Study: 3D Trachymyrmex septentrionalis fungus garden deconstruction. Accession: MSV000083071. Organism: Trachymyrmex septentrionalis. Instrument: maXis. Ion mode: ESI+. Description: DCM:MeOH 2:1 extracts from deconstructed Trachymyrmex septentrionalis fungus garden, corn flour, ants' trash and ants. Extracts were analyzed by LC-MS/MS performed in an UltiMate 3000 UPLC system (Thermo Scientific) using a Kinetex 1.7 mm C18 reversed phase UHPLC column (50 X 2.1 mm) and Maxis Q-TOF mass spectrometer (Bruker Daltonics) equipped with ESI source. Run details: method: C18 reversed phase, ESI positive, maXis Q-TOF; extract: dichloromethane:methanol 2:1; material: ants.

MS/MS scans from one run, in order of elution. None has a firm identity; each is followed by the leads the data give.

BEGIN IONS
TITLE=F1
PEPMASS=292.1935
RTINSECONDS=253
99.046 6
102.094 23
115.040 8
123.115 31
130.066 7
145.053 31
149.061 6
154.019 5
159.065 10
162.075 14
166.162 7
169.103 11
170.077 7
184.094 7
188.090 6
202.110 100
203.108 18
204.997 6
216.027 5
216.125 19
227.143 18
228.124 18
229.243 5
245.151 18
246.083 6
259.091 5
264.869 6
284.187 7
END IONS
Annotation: Small ions: 130.066 C9H8N+, 115.040 C5H7O3+.

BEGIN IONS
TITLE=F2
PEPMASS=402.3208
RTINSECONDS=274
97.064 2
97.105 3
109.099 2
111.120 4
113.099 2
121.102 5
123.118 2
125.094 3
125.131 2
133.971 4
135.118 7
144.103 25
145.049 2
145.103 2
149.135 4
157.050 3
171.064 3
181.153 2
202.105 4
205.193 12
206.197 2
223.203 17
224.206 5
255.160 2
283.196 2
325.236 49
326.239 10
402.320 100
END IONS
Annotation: Composition C22H44NO5+; not identified further.

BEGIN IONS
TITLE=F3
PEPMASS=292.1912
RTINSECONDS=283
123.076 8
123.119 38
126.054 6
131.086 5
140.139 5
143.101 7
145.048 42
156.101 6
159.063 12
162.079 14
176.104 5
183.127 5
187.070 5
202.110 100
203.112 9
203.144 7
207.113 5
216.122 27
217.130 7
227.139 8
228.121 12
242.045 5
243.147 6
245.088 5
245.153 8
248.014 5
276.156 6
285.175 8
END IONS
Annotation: Ion formula probably C17H26NO3+. A better scan would help confirm this. Much of the strong signal is not assigned to this ion.

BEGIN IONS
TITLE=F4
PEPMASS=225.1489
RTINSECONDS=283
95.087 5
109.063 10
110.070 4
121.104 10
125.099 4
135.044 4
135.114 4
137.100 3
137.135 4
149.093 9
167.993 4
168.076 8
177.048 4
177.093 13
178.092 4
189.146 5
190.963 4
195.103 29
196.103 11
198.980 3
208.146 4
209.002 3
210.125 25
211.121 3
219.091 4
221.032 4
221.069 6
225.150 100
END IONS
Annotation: Ion formula probably C13H21O3+.

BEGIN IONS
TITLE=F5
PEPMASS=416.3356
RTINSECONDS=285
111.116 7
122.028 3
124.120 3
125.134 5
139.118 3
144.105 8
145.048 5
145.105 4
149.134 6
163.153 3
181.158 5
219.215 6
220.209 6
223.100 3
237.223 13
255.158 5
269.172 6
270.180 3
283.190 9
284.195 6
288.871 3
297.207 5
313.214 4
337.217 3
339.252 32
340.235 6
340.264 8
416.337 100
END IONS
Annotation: Ion formula probably C23H46NO5+.

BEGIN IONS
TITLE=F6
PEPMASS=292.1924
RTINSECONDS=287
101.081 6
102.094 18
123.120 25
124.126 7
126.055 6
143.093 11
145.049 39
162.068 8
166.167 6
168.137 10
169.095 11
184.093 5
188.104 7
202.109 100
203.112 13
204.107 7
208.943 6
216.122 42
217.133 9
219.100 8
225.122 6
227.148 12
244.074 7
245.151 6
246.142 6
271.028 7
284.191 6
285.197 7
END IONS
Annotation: Ion formula probably C17H26NO3+. A better scan would help confirm this. Much of the strong signal is not assigned to this ion.

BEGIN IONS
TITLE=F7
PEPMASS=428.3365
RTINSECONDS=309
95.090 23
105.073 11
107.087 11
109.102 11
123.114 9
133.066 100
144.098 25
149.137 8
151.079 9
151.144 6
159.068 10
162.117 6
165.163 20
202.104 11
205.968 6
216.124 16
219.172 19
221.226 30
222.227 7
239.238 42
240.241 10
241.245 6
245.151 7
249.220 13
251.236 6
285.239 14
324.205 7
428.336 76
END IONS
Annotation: Small ions: 109.102 C8H13+.

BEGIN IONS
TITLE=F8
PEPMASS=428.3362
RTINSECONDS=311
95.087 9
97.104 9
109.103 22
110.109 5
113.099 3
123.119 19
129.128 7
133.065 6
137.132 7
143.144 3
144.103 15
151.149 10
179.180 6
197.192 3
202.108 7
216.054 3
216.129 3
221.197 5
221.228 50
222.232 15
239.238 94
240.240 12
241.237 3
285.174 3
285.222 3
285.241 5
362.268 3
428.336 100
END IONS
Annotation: Ion formula probably C24H46NO5+. The call may need more than this one scan.
Peak assignments: 95.087: C7H11+; 109.103: C8H13+; 129.128: C8H17O+; 133.065: C9H9O+; 137.132: C10H17+; 151.149: C11H19+; 179.180: C13H23+; 202.108: C9H16NO4+; 221.228: C16H29+; 239.238: C16H31O+; 428.336: C24H46NO5+ precursor

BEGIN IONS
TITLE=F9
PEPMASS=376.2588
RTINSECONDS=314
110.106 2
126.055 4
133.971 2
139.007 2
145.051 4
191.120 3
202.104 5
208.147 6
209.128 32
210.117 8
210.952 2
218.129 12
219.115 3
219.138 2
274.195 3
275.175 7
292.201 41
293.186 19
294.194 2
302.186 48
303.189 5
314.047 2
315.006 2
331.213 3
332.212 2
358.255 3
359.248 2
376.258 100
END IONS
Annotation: Tentatively CC(C)(C)C(=O)Nc1cc(NC(=O)C(C)(C)C)cc(NC(=O)C(C)(C)C)c1 (C21H33N3O3, [M+H]+).
Possible structures for C21H33N3O3 [M+H]+ (probability): CC(C)(C)C(=O)Nc1cc(NC(=O)C(C)(C)C)cc(NC(=O)C(C)(C)C)c1, p=69%; something else, p=31%
Peak assignments: 126.055: C6H8NO2+; 209.128: C11H17N2O2+; 218.129: C12H16N3O+; 219.115: C12H15N2O2+; 219.138: C14H19O2+; 275.175: C16H23N2O2+; 292.201: C16H26N3O2+ (loss of C5H8O); 293.186: C16H25N2O3+ (loss of C5H9N); 302.186: C17H24N3O2+ (loss of C4H10O); 376.258: C21H34N3O3+ precursor

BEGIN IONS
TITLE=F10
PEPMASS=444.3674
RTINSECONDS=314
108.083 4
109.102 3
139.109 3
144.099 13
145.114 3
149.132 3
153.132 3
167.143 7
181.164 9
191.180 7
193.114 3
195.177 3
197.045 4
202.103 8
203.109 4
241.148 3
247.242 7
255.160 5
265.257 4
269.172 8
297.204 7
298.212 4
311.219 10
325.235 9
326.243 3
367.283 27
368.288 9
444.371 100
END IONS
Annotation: Composition C25H50NO5+; not identified further.

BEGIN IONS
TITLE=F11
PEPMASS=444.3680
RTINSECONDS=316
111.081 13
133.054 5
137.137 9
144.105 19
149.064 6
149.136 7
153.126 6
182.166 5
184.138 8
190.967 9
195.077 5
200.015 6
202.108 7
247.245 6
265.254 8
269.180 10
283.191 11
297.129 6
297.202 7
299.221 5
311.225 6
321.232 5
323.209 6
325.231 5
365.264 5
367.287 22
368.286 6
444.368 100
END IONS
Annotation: Ion formula probably C25H50NO5+.

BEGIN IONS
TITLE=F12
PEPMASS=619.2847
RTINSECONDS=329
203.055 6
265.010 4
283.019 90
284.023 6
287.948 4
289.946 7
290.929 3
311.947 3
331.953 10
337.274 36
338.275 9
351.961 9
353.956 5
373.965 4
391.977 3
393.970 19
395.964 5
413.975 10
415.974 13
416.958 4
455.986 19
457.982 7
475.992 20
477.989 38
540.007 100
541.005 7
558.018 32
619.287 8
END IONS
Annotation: Ion formula probably C27H49NaO12P+. Much of the strong signal is not assigned to this ion.

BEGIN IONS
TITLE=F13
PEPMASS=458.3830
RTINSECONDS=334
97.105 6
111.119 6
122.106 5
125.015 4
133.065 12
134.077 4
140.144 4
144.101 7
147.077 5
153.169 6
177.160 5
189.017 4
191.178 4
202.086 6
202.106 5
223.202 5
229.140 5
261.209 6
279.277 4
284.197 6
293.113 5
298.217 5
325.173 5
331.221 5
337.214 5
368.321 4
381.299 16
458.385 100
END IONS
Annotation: Small ions: 147.077 C5H11N2O3+, 140.144 C9H18N+.

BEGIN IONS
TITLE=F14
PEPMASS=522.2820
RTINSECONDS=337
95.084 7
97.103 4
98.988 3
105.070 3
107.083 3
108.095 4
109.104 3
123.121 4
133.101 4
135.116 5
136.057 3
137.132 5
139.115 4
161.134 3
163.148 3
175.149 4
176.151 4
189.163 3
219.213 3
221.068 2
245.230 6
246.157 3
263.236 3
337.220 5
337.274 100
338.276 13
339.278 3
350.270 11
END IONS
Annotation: Tentatively the lipid LPS 18:2 (C24H44NO9P, [M+H]+).
Peak assignments: 133.101: C10H13+; 137.132: C10H17+; 337.274: C21H37O3+; 350.270: C21H36NO3+

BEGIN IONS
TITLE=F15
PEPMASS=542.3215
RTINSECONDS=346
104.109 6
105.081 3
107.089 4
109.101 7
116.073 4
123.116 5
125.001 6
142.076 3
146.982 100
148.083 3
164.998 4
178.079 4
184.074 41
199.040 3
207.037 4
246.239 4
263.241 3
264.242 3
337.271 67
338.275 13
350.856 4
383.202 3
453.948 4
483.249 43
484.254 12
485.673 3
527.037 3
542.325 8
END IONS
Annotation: Likely formula C26H50NO7P ([M+Na]+, ion C26H50NNaO7P+). Likely class: Glycerophospholipids.
Peak assignments: 109.101: C8H13+; 146.982: C2H5NaO4P+; 337.271: C19H38NaO3+; 483.249: C23H41NaO7P+ (loss of C3H9N); 542.325: C26H50NNaO7P+ precursor

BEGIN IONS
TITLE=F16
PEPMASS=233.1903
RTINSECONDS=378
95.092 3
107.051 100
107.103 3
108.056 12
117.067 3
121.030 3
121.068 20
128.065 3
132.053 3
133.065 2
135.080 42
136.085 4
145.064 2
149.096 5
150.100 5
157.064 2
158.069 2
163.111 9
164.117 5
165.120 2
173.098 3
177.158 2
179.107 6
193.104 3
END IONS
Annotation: Ion formula probably C16H25O+. The call may need more than this one scan. Much of the strong signal is not assigned to this ion.

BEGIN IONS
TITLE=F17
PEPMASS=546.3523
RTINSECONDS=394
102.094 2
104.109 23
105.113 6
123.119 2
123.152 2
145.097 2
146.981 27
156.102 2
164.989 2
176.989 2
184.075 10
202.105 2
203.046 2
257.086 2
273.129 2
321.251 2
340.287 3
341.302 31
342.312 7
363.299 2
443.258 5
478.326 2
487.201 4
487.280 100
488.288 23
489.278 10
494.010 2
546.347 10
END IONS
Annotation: Tentatively the lipid LPC 18:0 (C26H54NO7P, [M+Na]+).
Peak assignments: 146.981: C2H5NaO4P+; 487.280: C23H45NaO7P+ (loss of C3H9N)

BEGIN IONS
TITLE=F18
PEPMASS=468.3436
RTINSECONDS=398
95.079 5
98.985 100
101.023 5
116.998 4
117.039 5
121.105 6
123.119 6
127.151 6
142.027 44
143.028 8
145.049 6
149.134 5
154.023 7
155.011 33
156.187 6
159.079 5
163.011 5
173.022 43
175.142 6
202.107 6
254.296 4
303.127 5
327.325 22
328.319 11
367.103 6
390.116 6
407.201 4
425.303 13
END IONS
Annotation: Likely the lipid LPE O-18:0 (C23H50NO6P, [M+H]+).
Peak assignments: 98.985: H4O4P+; 101.023: C4H5O3+; 142.027: C2H9NO4P+; 149.134: C11H17+; 155.011: C3H8O5P+; 173.022: C3H10O6P+; 327.325: C21H43O2+; 425.303: C21H46O6P+ (loss of C2H5N)

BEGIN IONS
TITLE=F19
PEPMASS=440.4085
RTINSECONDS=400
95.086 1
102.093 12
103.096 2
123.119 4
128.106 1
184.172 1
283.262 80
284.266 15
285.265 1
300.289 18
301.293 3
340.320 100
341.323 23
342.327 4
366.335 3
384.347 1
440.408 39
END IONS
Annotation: Likely formula C27H53NO3 ([M+H]+, ion C27H54NO3+).
